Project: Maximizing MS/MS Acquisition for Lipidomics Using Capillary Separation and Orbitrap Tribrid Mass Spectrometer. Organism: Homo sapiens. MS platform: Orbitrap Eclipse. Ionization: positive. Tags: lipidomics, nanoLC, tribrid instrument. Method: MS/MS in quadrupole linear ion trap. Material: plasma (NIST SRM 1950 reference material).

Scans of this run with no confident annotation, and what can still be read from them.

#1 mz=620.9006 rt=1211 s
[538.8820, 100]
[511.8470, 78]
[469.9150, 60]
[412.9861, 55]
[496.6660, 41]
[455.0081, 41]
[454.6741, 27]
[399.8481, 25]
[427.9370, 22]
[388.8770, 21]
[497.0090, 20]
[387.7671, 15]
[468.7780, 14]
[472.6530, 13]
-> Likely inorganic or metal-containing ion. Confidence 0.65.

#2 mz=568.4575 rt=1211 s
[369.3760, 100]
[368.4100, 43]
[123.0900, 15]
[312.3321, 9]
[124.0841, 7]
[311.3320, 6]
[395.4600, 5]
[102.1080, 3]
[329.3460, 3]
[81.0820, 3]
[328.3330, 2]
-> Ion formula probably C33H62NO6+. This scan alone may not settle the call.

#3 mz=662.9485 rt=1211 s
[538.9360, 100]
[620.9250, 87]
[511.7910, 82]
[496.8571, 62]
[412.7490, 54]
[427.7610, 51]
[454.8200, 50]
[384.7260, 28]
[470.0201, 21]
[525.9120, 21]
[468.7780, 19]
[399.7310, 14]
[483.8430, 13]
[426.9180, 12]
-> Likely inorganic or metal-containing ion. Confidence 0.65.

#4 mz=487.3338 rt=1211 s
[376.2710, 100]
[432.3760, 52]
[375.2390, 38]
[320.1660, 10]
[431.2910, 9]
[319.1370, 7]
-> Composition C30H48O3P+; not identified further. This scan alone may not settle the call. Some main peaks are unassigned, so the spectrum may be mixed.

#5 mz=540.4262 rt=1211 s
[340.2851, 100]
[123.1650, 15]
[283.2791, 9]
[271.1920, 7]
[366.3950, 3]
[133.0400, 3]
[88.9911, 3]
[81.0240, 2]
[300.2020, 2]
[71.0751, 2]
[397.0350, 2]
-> Composition C31H58NO6+; not identified further. This scan alone may not settle the call.

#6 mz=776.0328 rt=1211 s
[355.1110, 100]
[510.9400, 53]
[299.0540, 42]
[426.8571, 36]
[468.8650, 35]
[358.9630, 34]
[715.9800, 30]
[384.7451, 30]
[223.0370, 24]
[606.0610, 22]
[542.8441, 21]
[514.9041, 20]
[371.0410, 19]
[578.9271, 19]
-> Likely siloxane background ion. This scan alone may not settle the call. Confidence 0.93.

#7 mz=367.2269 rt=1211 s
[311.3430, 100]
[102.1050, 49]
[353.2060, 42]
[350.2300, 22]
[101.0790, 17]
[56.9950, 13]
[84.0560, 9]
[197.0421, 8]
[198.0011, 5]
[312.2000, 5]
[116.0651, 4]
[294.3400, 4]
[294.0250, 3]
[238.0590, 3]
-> Composition C24H31O3+; not identified further. This scan alone may not settle the call. Some main peaks are unassigned, so the spectrum may be mixed.

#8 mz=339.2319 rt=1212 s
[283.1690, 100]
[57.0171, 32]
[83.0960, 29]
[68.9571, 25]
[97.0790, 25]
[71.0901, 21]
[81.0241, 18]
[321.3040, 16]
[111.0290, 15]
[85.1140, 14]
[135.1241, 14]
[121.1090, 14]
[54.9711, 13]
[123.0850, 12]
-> Ion formula probably C23H31O2+.

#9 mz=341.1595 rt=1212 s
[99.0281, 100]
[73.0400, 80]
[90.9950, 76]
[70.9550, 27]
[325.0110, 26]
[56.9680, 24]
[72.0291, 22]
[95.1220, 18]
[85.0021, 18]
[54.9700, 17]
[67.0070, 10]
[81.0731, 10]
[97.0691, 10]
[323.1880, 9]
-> Not annotated.

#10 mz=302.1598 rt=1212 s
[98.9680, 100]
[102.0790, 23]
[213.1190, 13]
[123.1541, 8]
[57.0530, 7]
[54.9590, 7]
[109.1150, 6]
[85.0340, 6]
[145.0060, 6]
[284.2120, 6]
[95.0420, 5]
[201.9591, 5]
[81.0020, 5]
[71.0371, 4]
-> Ion formula probably C14H24NO6+. This scan alone may not settle the call. Some main peaks are unassigned, so the spectrum may be mixed.

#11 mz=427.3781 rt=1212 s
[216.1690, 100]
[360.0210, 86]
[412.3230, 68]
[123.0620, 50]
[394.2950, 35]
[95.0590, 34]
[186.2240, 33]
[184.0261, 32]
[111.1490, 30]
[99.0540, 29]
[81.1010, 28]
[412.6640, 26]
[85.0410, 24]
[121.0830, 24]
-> Ion formula probably C26H51O4+. This scan alone may not settle the call. Some main peaks are unassigned, so the spectrum may be mixed.

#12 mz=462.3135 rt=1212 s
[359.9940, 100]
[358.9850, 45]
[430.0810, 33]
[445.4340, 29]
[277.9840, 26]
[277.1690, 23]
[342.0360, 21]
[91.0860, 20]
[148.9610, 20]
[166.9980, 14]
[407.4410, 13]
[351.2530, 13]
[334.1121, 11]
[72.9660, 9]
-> No annotation.

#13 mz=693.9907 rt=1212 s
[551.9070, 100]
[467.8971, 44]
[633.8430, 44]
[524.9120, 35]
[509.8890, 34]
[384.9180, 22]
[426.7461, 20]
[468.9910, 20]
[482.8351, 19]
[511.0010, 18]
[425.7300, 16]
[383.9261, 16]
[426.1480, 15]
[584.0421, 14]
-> Likely inorganic or metal-containing ion. Confidence 0.65.

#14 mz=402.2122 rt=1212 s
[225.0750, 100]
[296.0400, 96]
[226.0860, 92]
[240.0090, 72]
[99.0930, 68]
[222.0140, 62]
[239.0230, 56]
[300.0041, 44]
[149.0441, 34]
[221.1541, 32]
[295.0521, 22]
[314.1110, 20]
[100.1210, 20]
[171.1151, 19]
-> Likely siloxane background ion. This scan alone may not settle the call. Confidence 0.93.

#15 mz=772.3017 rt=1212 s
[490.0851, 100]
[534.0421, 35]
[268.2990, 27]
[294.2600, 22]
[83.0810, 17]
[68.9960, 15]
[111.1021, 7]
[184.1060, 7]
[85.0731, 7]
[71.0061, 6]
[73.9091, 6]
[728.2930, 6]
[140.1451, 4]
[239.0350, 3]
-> Ion formula probably C35H50NO18+. This scan alone may not settle the call.

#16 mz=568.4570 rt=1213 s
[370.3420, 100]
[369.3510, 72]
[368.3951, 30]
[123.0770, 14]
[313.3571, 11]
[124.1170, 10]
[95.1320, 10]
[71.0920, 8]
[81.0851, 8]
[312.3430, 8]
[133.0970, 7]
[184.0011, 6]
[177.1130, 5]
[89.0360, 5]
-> Ion formula probably C33H62NO6+. This scan alone may not settle the call.

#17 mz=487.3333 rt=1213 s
[377.2241, 100] <C22H34O3P+>
[433.2881, 53]
[376.2020, 46]
[432.2780, 11] <C26H41O3P+•>
[321.2010, 11]
[375.2590, 8]
[320.1810, 6]
[123.0291, 3]
[411.0820, 3]
[105.0240, 2]
-> C30H48O3P+; most likely C30H47O3P as [M+H]+. No structure assigned. This scan alone may not settle the call. Confidence 0.91.
Possible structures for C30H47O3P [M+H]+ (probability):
CCP(=O)(Oc1ccc(C(C)(C)C)cc1C(C)(C)C)Oc1ccc(C(C)(C)C)cc1C(C)(C)C (in silico) (0.07)
bis(2,4-ditert-butyl-6-methylphenyl) hydrogen phosphite, Cc1cc(C(C)(C)C)cc(C(C)(C)C)c1OP(O)Oc1c(C)cc(C(C)(C)C)cc1C(C)(C)C (0.06)
bis(2,4-ditert-butylphenyl) ethyl phosphite, CCOP(Oc1ccc(C(C)(C)C)cc1C(C)(C)C)Oc1ccc(C(C)(C)C)cc1C(C)(C)C (0.04)
bis(2,6-ditert-butyl-4-methylphenyl) hydrogen phosphite, Cc1cc(C(C)(C)C)c(OP(O)Oc2c(C(C)(C)C)cc(C)cc2C(C)(C)C)c(C(C)(C)C)c1 (0.04)
not listed (0.79)

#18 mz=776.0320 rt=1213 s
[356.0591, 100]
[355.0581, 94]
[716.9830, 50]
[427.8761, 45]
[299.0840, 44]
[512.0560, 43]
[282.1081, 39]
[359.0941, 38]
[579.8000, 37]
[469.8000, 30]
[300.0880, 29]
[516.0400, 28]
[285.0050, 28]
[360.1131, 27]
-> Likely siloxane background ion. This scan alone may not settle the call. Confidence 0.93.

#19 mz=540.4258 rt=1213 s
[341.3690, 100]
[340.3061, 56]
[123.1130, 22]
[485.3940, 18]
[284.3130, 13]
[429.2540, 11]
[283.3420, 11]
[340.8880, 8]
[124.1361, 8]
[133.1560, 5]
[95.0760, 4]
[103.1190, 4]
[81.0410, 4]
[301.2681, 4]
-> Composition C31H58NO6+; not identified further. This scan alone may not settle the call.

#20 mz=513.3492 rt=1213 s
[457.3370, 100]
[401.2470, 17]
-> Ion formula probably C32H50O3P+. This scan alone may not settle the call. Some main peaks are unassigned, so the spectrum may be mixed.

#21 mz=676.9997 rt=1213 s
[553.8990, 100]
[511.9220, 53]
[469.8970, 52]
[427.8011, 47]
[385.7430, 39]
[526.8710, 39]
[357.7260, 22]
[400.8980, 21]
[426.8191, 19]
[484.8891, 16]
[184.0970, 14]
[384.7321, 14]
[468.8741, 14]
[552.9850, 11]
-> Likely inorganic or metal-containing ion. Confidence 0.65.

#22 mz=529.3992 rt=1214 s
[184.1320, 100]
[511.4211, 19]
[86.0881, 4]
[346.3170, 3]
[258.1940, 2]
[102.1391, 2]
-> Tentative formulas, best first: C32H53N2O4+ (score 0.10, explains 52%).

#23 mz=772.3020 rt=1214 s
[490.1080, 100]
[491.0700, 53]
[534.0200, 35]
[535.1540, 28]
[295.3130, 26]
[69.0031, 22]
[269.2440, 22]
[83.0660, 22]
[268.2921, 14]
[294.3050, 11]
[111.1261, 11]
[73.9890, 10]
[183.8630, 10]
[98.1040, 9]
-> Ion formula probably C35H50NO18+. This scan alone may not settle the call.

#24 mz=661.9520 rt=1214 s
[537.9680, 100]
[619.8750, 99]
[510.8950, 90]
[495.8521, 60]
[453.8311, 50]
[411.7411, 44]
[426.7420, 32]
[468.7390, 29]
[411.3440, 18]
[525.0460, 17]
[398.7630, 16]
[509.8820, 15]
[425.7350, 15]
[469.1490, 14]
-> Likely inorganic or metal-containing ion. Confidence 0.65.

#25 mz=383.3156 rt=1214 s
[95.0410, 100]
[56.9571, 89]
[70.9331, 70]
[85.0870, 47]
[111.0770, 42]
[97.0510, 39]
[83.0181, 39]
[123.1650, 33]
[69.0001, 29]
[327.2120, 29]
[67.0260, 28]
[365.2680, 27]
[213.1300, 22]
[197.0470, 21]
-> Composition C23H43O4+; not identified further. This scan alone may not settle the call.

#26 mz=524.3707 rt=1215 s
[183.9991, 100] <C3H7NO6P+>
[104.1411, 72]
[506.3800, 16]
[464.4020, 5]
[341.2810, 3]
[258.1000, 3]
-> Ion formula probably C26H55NO7P+. Confidence 0.63.

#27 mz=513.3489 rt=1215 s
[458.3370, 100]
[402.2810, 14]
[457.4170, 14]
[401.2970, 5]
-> Ion formula probably C32H50O3P+. This scan alone may not settle the call. Some main peaks are unassigned, so the spectrum may be mixed.

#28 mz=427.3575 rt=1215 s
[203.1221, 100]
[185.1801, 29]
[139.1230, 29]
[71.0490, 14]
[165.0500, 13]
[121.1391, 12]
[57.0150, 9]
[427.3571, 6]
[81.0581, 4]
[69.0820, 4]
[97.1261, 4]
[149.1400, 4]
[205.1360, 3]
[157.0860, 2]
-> Unknown.

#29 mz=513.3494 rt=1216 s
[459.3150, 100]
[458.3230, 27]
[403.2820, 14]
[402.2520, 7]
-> Ion formula probably C32H50O3P+. This scan alone may not settle the call. Confidence 0.70.
Possible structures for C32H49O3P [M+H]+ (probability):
CC(C)COp1oc2c(C(C)(C)C)cc(C(C)(C)C)cc2c2cc(C(C)(C)C)cc(C(C)(C)C)c2o1 (0.08)
CCCCOp1oc2c(C(C)(C)C)cc(C(C)(C)C)cc2c2cc(C(C)(C)C)cc(C(C)(C)C)c2o1 (in silico) (0.05)
not listed (0.87)
